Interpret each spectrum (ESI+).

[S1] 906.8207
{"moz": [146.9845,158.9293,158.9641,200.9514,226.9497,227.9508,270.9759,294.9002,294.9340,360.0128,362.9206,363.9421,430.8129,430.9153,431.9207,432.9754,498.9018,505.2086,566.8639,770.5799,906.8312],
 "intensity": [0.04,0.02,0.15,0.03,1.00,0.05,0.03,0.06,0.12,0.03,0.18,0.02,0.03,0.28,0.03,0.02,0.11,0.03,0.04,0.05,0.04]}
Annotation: Likely salt cluster ion: C13H13O26Na14+. Retention time: 11.4 min.

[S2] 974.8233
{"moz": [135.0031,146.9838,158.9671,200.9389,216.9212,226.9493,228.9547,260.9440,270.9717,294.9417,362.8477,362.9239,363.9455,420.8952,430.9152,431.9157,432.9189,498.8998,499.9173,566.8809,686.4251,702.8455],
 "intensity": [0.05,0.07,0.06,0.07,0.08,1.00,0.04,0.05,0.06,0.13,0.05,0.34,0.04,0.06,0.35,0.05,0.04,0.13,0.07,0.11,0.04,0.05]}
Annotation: Best ion formula, uncertain: C63H108NO6+. This scan alone may not settle the call. Much of the strong signal is not assigned to this ion. Retention time: 10.3 min.

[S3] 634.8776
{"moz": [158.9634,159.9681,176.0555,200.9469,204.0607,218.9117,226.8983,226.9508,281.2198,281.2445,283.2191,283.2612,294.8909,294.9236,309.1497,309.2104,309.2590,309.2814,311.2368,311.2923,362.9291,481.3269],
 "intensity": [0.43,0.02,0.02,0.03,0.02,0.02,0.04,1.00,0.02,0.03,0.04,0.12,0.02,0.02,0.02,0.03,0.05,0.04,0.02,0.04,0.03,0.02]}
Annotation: Reads as inorganic or metal-containing ion. Retention time: 10.1 min.

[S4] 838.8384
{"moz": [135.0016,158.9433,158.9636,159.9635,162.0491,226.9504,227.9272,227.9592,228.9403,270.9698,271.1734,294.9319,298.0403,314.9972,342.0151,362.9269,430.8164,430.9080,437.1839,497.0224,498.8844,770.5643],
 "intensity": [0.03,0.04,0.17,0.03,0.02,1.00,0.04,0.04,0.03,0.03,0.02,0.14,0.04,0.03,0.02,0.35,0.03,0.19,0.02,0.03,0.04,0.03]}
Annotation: Likely salt cluster ion: C12H8O20F6Na11+. Retention time: 10.6 min.

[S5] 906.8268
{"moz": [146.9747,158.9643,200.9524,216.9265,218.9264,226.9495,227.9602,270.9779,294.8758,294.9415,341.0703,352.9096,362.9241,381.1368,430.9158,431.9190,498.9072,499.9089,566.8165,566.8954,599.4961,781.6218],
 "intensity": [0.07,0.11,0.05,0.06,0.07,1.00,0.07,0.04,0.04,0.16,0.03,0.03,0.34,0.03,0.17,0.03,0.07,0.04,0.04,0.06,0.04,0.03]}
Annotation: Likely salt cluster ion: C13H13O26Na14+. This scan alone may not settle the call. Retention time: 10.3 min.

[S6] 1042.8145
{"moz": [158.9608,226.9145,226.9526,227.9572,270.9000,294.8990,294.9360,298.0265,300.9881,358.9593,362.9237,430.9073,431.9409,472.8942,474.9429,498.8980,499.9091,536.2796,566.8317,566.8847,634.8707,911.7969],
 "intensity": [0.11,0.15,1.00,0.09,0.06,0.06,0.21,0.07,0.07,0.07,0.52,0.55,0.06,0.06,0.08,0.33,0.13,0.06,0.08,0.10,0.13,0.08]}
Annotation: Likely salt cluster ion: C15H11O26F6Na14+. Retention time: 10.9 min.

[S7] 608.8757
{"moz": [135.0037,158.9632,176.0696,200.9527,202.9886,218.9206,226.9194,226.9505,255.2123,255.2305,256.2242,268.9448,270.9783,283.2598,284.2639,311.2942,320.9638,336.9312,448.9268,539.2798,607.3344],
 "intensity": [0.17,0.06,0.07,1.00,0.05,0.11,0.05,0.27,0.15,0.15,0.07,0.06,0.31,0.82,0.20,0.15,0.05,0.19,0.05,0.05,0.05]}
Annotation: Reads as inorganic or metal-containing ion. This scan alone may not settle the call. Retention time: 10.3 min.

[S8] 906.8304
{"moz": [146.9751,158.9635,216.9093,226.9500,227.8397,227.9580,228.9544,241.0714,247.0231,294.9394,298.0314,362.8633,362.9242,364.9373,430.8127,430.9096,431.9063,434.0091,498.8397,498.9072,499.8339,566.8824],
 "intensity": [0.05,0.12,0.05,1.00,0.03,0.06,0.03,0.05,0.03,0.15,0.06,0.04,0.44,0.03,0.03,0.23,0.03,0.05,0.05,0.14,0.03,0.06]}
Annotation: Likely salt cluster ion: C13H13O26Na14+. This scan alone may not settle the call. Retention time: 10.9 min.

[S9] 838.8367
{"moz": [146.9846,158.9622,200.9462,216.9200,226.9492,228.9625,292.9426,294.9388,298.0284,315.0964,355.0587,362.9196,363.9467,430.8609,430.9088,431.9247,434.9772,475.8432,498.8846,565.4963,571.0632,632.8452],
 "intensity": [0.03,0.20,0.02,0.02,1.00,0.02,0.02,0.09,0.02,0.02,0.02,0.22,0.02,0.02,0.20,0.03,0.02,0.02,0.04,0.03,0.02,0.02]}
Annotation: Likely salt cluster ion: C12H8O20F6Na11+. Retention time: 11.1 min.

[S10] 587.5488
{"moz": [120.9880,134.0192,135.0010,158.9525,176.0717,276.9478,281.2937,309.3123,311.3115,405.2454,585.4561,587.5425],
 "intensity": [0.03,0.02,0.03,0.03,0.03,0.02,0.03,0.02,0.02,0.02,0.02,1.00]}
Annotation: Reads as inorganic or metal-containing ion. This scan alone may not settle the call. Retention time: 10.6 min.

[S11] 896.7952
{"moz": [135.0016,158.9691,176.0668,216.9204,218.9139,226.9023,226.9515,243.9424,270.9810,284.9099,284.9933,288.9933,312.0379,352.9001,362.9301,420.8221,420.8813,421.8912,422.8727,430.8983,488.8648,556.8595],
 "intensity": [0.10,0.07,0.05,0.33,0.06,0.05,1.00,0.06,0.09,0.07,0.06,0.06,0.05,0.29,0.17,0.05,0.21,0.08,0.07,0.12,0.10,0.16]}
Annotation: Likely salt cluster ion: C12H12O24ClNa14+. Retention time: 10.1 min.

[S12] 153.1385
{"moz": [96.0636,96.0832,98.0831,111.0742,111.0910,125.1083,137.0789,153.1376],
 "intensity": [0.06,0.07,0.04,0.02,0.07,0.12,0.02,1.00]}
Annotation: Composition C9H17N2+; not identified further. This scan alone may not settle the call. Retention time: 10.9 min.
Peaks: 153.1376 C9H17N2+ (precursor) | 125.1083 C7H13N2+ (loss of C2H4) | 111.0910 C6H11N2+ (loss of C3H6)

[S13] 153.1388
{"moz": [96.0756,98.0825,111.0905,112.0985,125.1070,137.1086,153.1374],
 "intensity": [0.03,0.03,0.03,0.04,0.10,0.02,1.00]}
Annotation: Composition C9H17N2+; not identified further. This scan alone may not settle the call. Retention time: 10.4 min.
Peaks: 153.1374 C9H17N2+ (precursor) | 137.1086 C8H13N2+ (loss of CH4) | 125.1070 C7H13N2+ (loss of C2H4) | 111.0905 C6H11N2+ (loss of C3H6)

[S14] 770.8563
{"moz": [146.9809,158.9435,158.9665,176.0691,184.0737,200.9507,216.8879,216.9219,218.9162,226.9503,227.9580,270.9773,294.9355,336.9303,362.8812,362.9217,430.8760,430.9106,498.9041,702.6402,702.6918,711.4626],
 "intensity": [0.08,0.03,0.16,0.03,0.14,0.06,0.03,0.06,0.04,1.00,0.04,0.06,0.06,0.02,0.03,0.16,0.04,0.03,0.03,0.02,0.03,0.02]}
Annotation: Likely salt cluster ion: C11H7O18F6Na10+. This scan alone may not settle the call. Retention time: 10.1 min.

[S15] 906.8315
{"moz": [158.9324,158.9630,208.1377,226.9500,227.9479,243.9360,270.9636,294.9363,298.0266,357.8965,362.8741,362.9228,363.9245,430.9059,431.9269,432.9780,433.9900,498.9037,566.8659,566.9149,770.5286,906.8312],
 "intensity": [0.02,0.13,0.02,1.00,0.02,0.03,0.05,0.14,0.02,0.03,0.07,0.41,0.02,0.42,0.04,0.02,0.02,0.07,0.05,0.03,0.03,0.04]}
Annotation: Likely salt cluster ion: C13H13O26Na14+. This scan alone may not settle the call. Retention time: 11.5 min.

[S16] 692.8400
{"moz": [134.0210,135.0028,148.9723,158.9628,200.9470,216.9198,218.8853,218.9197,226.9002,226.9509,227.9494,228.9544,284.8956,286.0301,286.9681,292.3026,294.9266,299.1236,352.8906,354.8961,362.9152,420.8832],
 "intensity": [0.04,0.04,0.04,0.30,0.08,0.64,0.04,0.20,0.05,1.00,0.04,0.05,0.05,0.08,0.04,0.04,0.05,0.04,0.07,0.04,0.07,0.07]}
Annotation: Reads as inorganic or metal-containing ion. Retention time: 10.3 min.

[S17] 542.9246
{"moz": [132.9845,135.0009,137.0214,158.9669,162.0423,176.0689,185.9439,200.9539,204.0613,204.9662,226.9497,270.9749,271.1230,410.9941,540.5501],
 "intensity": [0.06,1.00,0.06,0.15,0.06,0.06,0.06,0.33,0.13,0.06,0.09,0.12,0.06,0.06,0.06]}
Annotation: Reads as inorganic or metal-containing ion. This scan alone may not settle the call. Retention time: 11.3 min.

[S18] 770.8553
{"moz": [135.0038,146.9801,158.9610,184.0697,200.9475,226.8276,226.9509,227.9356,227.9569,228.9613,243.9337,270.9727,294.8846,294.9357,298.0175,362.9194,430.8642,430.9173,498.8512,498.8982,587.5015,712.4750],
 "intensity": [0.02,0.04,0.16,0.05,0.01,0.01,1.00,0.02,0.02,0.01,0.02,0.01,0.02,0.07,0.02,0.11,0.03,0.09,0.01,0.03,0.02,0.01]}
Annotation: Likely salt cluster ion: C11H7O18F6Na10+. Retention time: 11.1 min.

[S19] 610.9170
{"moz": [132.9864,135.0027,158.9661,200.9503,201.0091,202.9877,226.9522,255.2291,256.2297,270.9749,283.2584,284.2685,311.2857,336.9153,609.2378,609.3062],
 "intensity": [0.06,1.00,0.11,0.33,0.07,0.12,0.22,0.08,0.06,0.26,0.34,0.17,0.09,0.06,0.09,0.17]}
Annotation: Reads as inorganic or metal-containing ion. This scan alone may not settle the call. Retention time: 11.5 min.

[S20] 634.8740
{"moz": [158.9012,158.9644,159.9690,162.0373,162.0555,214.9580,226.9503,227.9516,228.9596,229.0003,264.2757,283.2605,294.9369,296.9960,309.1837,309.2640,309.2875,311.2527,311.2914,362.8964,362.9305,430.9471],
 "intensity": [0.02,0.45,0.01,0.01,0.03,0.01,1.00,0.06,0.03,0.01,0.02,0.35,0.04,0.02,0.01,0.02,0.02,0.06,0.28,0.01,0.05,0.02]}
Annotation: Reads as inorganic or metal-containing ion. Retention time: 11.2 min.

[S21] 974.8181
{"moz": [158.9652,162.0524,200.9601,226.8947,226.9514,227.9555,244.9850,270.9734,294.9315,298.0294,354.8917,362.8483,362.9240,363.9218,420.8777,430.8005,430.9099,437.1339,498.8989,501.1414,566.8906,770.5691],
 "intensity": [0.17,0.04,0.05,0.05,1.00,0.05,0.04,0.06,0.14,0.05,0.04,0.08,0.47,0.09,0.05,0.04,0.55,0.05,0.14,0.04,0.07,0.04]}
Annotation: Likely salt cluster ion: C14H14O28Na15+. Retention time: 11.0 min.

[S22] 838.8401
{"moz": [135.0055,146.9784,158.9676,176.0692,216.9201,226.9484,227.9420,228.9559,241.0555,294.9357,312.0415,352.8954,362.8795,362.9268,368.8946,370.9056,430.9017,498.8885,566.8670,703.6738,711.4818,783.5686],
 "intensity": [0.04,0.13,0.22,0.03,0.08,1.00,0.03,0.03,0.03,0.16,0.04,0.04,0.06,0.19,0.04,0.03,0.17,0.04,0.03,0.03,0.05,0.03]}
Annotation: Likely salt cluster ion: C12H8O20F6Na11+. This scan alone may not settle the call. Retention time: 10.1 min.

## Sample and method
Acquired on: maXis
Run details: method: positive mode LC-MS/MS, maXis; run type: blank
Title: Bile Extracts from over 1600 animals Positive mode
Tags: Bile Acids, Animals, Bile Salts
